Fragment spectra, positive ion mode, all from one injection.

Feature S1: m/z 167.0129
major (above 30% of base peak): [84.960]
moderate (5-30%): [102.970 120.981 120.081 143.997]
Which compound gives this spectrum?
Likely calcium adduct ion: CaC5H7N2O2+. Elutes at 137 s.

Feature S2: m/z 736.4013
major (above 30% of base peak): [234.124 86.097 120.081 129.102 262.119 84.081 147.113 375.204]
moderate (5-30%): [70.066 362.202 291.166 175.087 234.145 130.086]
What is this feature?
Tentative composition C33H54N9O10+. Elutes at 137 s.
Peak formulas, by exact mass: 70.066: C4H8N+; 84.081: C5H10N+; 86.097: C5H12N+; 120.081: C8H10N+; 129.102: C6H13N2O+; 130.086: C6H12NO2+; 147.113: C6H15N2O2+; 175.087: C10H11N2O+; 234.124: C12H16N3O2+; 262.119: C13H16N3O3+; 291.166: C11H23N4O5+

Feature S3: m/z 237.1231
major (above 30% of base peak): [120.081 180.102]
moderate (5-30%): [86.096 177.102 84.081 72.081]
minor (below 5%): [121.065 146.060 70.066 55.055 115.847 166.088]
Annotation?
[M+H]+ of C12H16N2O3; probably methyl (2S)-2-[(2-aminoacetyl)amino]-3-phenylpropanoate, COC(=O)C(Cc1ccccc1)NC(=O)CN or a near isomer. Elutes at 138 s.
Peak formulas, by exact mass: 70.066: C4H8N+; 72.081: C4H10N+; 84.081: C5H10N+; 86.096: C5H12N+; 120.081: C8H10N+; 121.065: C8H9O+; 146.060: C9H8NO+; 177.102: C10H13N2O+; 180.102: C10H14NO2+
Possible structures for C12H16N2O3 [M+H]+ (probability): methyl (2S)-2-[(2-aminoacetyl)amino]-3-phenylpropanoate, COC(=O)C(Cc1ccccc1)NC(=O)CN 73%; other 27%

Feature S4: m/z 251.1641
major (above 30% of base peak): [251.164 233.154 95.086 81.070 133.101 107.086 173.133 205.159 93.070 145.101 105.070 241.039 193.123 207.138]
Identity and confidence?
Losses from the precursor: H2O to 233.154, CH2O2 to 205.159. Fragments with one fitting formula: 173.133 C13H17+, 145.101 C11H13+, 133.101 C10H13+, 107.086 C8H11+, 105.070 C8H9+, 95.086 C7H11+, 93.070 C7H9+, 81.070 C6H9+. Elutes at 139 s.

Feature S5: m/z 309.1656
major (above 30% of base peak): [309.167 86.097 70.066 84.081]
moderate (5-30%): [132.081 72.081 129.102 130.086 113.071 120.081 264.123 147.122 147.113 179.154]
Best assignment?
Tentative composition C12H25N2O7+. The call may need more than this one scan. Elutes at 139 s.
Peak formulas, by exact mass: 70.066: C4H8N+; 72.081: C4H10N+; 84.081: C5H10N+; 86.097: C5H12N+; 113.071: C5H9N2O+; 120.081: C8H10N+; 129.102: C6H13N2O+; 130.086: C6H12NO2+; 132.081: C9H10N+; 147.113: C6H15N2O2+; 179.154: C11H19N2+; 309.167: C12H25N2O7+ precursor
Possible structures for C12H24N2O7 [M+H]+ (probability): fructosyl-lysine, NC(CCCCNCC(=O)C(O)C(O)C(O)CO)C(=O)O 35%; other 65%

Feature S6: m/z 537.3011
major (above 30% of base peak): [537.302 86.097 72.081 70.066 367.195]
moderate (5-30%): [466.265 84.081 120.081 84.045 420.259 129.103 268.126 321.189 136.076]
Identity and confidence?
Tentative composition C23H42N6NaO7+. This ion alone may not settle the call. Elutes at 139 s.
Peak formulas, by exact mass: 70.066: C4H8N+; 72.081: C4H10N+; 84.045: C4H6NO+; 84.081: C5H10N+; 86.097: C5H12N+; 120.081: C8H10N+; 129.103: C6H13N2O+; 136.076: C8H10NO+; 537.302: C23H42N6NaO7+ precursor

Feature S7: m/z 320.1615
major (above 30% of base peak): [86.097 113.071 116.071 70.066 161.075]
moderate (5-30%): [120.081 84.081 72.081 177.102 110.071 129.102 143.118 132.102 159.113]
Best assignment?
Tentative composition C13H26N3O4S+. Elutes at 140 s.
Peak formulas, by exact mass: 70.066: C4H8N+; 72.081: C4H10N+; 84.081: C5H10N+; 86.097: C5H12N+; 110.071: C5H8N3+; 113.071: C5H9N2O+; 116.071: C5H10NO2+; 120.081: C8H10N+; 129.102: C6H13N2O+; 132.102: C6H14NO2+; 143.118: C7H15N2O+; 159.113: C7H15N2O2+; 161.075: C6H13N2OS+; 177.102: C10H13N2O+
Possible structures for C13H25N3O4S [M+H]+ (probability): Gly-Met-Ile, CCC(C)C(NC(=O)C(CCSC)NC(=O)CN)C(=O)O 12%; other 88%

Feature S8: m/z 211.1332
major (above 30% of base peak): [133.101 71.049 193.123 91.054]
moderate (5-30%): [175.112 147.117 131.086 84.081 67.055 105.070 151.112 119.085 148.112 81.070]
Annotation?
Losses from the precursor: H2O to 193.123, 2 H2O to 175.112, C2H4O2 to 151.112, CH2O2 + H2O to 147.117. Fragments with one fitting formula: 148.112 C10H14N+, 147.117 C11H15+, 133.101 C10H13+, 119.085 C9H11+, 105.070 C8H9+, 91.054 C7H7+, 81.070 C6H9+, 71.049 C4H7O+, 67.055 C5H7+. Often a marker: 91.054 (benzyl or tropylium); isomers are possible. Elutes at 142 s.

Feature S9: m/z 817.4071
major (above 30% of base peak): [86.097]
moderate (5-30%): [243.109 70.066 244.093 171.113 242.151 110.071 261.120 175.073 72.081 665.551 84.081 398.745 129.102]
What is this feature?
Ion C38H57N8O12+, likely [2M+H]+ of C19H28N4O6; structure open. This ion alone may not settle the call. Elutes at 142 s.
Peak formulas, by exact mass: 70.066: C4H8N+; 72.081: C4H10N+; 84.081: C5H10N+; 86.097: C5H12N+; 110.071: C5H8N3+; 129.102: C6H13N2O+; 171.113: C8H15N2O2+; 175.073: C7H7N6+

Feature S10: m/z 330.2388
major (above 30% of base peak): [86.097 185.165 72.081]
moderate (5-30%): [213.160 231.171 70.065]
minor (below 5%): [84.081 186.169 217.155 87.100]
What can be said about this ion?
Ion C16H32N3O4+, likely [M+H]+ of C16H31N3O4; structure open. Elutes at 143 s.
Peak formulas, by exact mass: 70.065: C4H8N+; 72.081: C4H10N+; 84.081: C5H10N+; 86.097: C5H12N+; 185.165: C10H21N2O+; 213.160: C11H21N2O2+; 231.171: C11H23N2O3+
Possible structures for C16H31N3O4 [M+H]+ (probability): Leu-Val-Val, CC(C)CC(N)C(=O)NC(C(=O)NC(C(=O)O)C(C)C)C(C)C 11%; Ile-Val-Val, CCC(C)C(N)C(=O)NC(C(=O)NC(C(=O)O)C(C)C)C(C)C 5%; Val-Ile-Val, CCC(C)C(NC(=O)C(N)C(C)C)C(=O)NC(C(=O)O)C(C)C 5%; Val-Leu-Val, CC(C)CC(NC(=O)C(N)C(C)C)C(=O)NC(C(=O)O)C(C)C 3%; other 76%

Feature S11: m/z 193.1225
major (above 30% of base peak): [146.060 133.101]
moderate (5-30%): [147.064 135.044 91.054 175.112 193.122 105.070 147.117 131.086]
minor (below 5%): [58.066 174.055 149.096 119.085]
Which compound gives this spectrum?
The ion is C12H17O2+. Much of the strong signal is not assigned to this ion. Elutes at 144 s.

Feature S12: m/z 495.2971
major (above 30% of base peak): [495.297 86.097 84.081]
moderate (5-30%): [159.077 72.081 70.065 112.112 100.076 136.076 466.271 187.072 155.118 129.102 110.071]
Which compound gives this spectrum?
Ion C28H39N4O4+, likely [M+H]+ of C28H38N4O4; structure open. Elutes at 145 s.
Peak formulas, by exact mass: 70.065: C4H8N+; 72.081: C4H10N+; 84.081: C5H10N+; 86.097: C5H12N+; 100.076: C5H10NO+; 110.071: C5H8N3+; 112.112: C7H14N+; 129.102: C6H13N2O+; 136.076: C8H10NO+; 155.118: C8H15N2O+; 159.077: C6H11N2O3+; 187.072: C7H11N2O4+; 466.271: C27H36N3O4+; 495.297: C28H39N4O4+ precursor
Possible structures for C28H38N4O4 [M+H]+ (probability): O=C1CC2NCCCNCCCCN(CCCN1)C(=O)CCc1ccc(O)c(c1)Oc1ccc2cc1 (in silico) 17%; other 83%

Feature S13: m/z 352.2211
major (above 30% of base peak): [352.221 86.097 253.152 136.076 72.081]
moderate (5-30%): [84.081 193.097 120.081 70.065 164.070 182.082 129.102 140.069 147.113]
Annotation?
Ion C16H31N3NaO4+, likely [M+Na]+ of C16H31N3O4; structure open. Elutes at 145 s.
Peak formulas, by exact mass: 70.065: C4H8N+; 72.081: C4H10N+; 84.081: C5H10N+; 86.097: C5H12N+; 120.081: C8H10N+; 129.102: C6H13N2O+; 136.076: C8H10NO+; 140.069: C5H11NNaO2+; 147.113: C6H15N2O2+; 164.070: C9H10NO2+; 182.082: C9H12NO3+; 193.097: C10H13N2O2+; 253.152: C11H22N2NaO3+; 352.221: C16H31N3NaO4+ precursor

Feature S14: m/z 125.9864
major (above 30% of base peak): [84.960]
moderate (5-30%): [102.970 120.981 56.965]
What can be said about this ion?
Likely calcium adduct ion: CaC3H4NO2+. Elutes at 146 s.

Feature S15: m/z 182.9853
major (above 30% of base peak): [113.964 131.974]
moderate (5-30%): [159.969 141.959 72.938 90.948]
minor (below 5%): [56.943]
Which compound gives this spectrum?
Reads as inorganic or metal-containing ion. Elutes at 147 s.

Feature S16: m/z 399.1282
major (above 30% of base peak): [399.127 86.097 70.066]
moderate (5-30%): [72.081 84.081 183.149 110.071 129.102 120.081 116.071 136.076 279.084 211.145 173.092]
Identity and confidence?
Likely Riboflavin, Cc1cc2nc3c(=O)[nH]c(=O)nc-3n(CC(O)C(O)C(O)CO)c2cc1C (C17H20N4O6, [M+Na]+). Elutes at 147 s.
Peak formulas, by exact mass: 70.066: C4H8N+; 72.081: C4H10N+; 84.081: C5H10N+; 86.097: C5H12N+; 110.071: C5H8N3+; 116.071: C5H10NO2+; 120.081: C8H10N+; 129.102: C6H13N2O+; 136.076: C8H10NO+; 173.092: C7H13N2O3+; 399.127: C17H20N4NaO6+ precursor
Possible structures for C17H20N4O6 [M+Na]+ (probability): Riboflavin, Cc1cc2nc3c(=O)[nH]c(=O)nc-3n(CC(O)C(O)C(O)CO)c2cc1C 75%; other 25%

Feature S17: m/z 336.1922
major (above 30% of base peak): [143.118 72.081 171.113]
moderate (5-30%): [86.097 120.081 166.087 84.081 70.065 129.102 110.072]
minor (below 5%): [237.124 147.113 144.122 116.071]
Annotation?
[M+H]+ of C17H25N3O4; a weak lead is Ala-Val-Phe, CC(N)C(=O)NC(C(=O)NC(Cc1ccccc1)C(=O)O)C(C)C or something close to it. Elutes at 149 s.
Peak formulas, by exact mass: 70.065: C4H8N+; 72.081: C4H10N+; 84.081: C5H10N+; 86.097: C5H12N+; 110.072: C5H8N3+; 120.081: C8H10N+; 129.102: C6H13N2O+; 143.118: C7H15N2O+; 166.087: C9H12NO2+; 171.113: C8H15N2O2+
Possible structures for C17H25N3O4 [M+H]+ (probability): Ala-Val-Phe, CC(N)C(=O)NC(C(=O)NC(Cc1ccccc1)C(=O)O)C(C)C 25%; Val-Ala-Phe, CC(NC(=O)C(N)C(C)C)C(=O)NC(Cc1ccccc1)C(=O)O 7%; other 68%

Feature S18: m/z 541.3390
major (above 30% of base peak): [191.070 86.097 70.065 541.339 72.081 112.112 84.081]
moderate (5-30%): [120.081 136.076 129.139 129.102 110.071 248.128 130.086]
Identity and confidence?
Tentative composition C30H45N4O5+. Elutes at 150 s.
Peak formulas, by exact mass: 70.065: C4H8N+; 72.081: C4H10N+; 84.081: C5H10N+; 86.097: C5H12N+; 110.071: C5H8N3+; 112.112: C7H14N+; 120.081: C8H10N+; 129.102: C6H13N2O+; 129.139: C7H17N2+; 130.086: C6H12NO2+; 136.076: C8H10NO+; 191.070: C11H11O3+; 248.128: C14H18NO3+; 541.339: C30H45N4O5+ precursor

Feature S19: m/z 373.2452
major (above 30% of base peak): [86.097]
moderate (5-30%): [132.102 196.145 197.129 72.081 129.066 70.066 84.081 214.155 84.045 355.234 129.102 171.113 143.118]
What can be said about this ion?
[M+H]+ of C17H32N4O5; a weak lead is Gln-Leu-Ile, CCC(C)C(NC(=O)C(CC(C)C)NC(=O)C(N)CCC(N)=O)C(=O)O or something close to it. Elutes at 150 s.
Peak formulas, by exact mass: 70.066: C4H8N+; 72.081: C4H10N+; 84.045: C4H6NO+; 84.081: C5H10N+; 86.097: C5H12N+; 129.066: C5H9N2O2+; 129.102: C6H13N2O+; 132.102: C6H14NO2+; 143.118: C7H15N2O+; 171.113: C8H15N2O2+; 196.145: C10H18N3O+; 197.129: C10H17N2O2+; 214.155: C10H20N3O2+; 355.234: C17H31N4O4+
Possible structures for C17H32N4O5 [M+H]+ (probability): Gln-Ile-Leu, CCC(C)C(NC(=O)C(N)CCC(N)=O)C(=O)NC(CC(C)C)C(=O)O 8%; Gln-Leu-Ile, CCC(C)C(NC(=O)C(CC(C)C)NC(=O)C(N)CCC(N)=O)C(=O)O 5%; Gln-Leu-Leu, CC(C)CC(NC(=O)C(CC(C)C)NC(=O)C(N)CCC(N)=O)C(=O)O 5%; other 82%

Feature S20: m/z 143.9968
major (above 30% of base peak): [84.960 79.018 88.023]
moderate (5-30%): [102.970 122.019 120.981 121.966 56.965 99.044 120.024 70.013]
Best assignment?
Reads as inorganic or metal-containing ion. This scan alone may not settle the call. Elutes at 151 s.

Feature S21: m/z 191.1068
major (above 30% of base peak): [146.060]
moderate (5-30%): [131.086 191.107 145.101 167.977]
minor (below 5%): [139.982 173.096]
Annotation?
The ion is C12H15O2+. Possibly formed in the source. Much of the strong signal is not assigned to this ion. Elutes at 151 s.

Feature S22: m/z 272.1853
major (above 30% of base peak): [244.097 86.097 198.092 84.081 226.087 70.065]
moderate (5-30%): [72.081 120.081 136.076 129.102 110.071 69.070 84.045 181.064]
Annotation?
Tentative composition C14H26NO4+. Elutes at 151 s.

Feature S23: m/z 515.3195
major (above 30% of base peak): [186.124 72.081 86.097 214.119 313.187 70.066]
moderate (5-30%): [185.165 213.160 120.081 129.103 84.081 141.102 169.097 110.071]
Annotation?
Tentative composition C23H43N6O7+. This scan alone may not settle the call. Elutes at 153 s.
Peak formulas, by exact mass: 70.066: C4H8N+; 72.081: C4H10N+; 84.081: C5H10N+; 86.097: C5H12N+; 110.071: C5H8N3+; 120.081: C8H10N+; 129.103: C6H13N2O+; 141.102: C7H13N2O+; 169.097: C8H13N2O2+; 185.165: C10H21N2O+; 186.124: C8H16N3O2+; 213.160: C11H21N2O2+; 214.119: C9H16N3O3+; 313.187: C14H25N4O4+

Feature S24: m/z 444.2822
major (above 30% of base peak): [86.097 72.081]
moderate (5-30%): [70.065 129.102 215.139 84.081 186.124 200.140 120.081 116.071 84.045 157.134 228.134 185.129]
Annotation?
Tentative composition C20H38N5O6+. Elutes at 153 s.
Peak formulas, by exact mass: 70.065: C4H8N+; 72.081: C4H10N+; 84.045: C4H6NO+; 84.081: C5H10N+; 86.097: C5H12N+; 116.071: C5H10NO2+; 120.081: C8H10N+; 129.102: C6H13N2O+; 157.134: C8H17N2O+; 185.129: C9H17N2O2+; 186.124: C8H16N3O2+; 200.140: C9H18N3O2+; 215.139: C10H19N2O3+; 228.134: C10H18N3O3+

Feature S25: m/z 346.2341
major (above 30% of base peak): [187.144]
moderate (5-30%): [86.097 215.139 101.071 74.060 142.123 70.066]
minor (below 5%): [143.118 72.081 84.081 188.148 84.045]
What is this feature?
[M+H]+ of C16H31N3O5; a weak lead is Thr-Leu-Ile, CCC(C)C(NC(=O)C(CC(C)C)NC(=O)C(N)C(C)O)C(=O)O or something close to it. Elutes at 154 s.
Peak formulas, by exact mass: 70.066: C4H8N+; 72.081: C4H10N+; 74.060: C3H8NO+; 84.081: C5H10N+; 86.097: C5H12N+; 101.071: C4H9N2O+; 142.123: C8H16NO+; 143.118: C7H15N2O+; 187.144: C9H19N2O2+; 215.139: C10H19N2O3+
Possible structures for C16H31N3O5 [M+H]+ (probability): Thr-Ile-Ile, CCC(C)C(NC(=O)C(NC(=O)C(N)C(C)O)C(C)CC)C(=O)O 13%; Thr-Ile-Leu, CCC(C)C(NC(=O)C(N)C(C)O)C(=O)NC(CC(C)C)C(=O)O 7%; Thr-Leu-Ile, CCC(C)C(NC(=O)C(CC(C)C)NC(=O)C(N)C(C)O)C(=O)O 5%; other 75%

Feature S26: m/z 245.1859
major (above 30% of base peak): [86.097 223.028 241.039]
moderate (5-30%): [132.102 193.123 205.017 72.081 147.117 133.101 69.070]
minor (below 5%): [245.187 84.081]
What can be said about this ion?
[M+H]+ of C12H24N2O3; a weak lead is H-Leu-Ile-OH, CCC(C)C(NC(=O)C(N)CC(C)C)C(=O)O or something close to it. Likely class: Carboxylic acids and derivatives. Elutes at 154 s.
Peak formulas, by exact mass: 69.070: C5H9+; 72.081: C4H10N+; 86.097: C5H12N+; 132.102: C6H14NO2+; 133.101: C10H13+; 147.117: C11H15+; 245.187: C12H25N2O3+ precursor

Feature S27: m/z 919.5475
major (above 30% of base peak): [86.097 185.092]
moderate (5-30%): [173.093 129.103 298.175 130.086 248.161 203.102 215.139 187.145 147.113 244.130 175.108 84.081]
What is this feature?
Ion C40H75N10O14+, likely [2M+H]+ of C20H37N5O7; structure open. This ion alone may not settle the call. Elutes at 155 s.
Peak formulas, by exact mass: 84.081: C5H10N+; 86.097: C5H12N+; 129.103: C6H13N2O+; 130.086: C6H12NO2+; 147.113: C6H15N2O2+; 173.093: C7H13N2O3+; 175.108: C7H15N2O3+; 185.092: C8H13N2O3+; 187.145: C9H19N2O2+; 203.102: C8H15N2O4+; 215.139: C10H19N2O3+

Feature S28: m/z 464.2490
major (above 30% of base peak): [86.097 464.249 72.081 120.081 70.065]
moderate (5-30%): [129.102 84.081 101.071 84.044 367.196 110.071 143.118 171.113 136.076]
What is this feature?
Fragments with one fitting formula: 143.118 C7H15N2O+, 136.076 C8H10NO+, 120.081 C8H10N+, 110.071 C5H8N3+, 101.071 C4H9N2O+, 86.097 C5H12N+, 84.081 C5H10N+, 84.044 C4H6NO+, 72.081 C4H10N+, 70.065 C4H8N+. Often a marker: 120.081 (phenylalanine immonium), 86.097 (leucine or isoleucine immonium), 84.081 (lysine or pipecolate immonium); isomers are possible. Candidate ion formulas, none certain: C22H34N5O6+ (score 0.12, explains 97%). Elutes at 155 s.

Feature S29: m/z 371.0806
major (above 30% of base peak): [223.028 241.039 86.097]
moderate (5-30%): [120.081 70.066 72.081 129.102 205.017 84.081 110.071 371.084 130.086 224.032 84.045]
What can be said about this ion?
Reads as metal adduct ion. Elutes at 156 s.
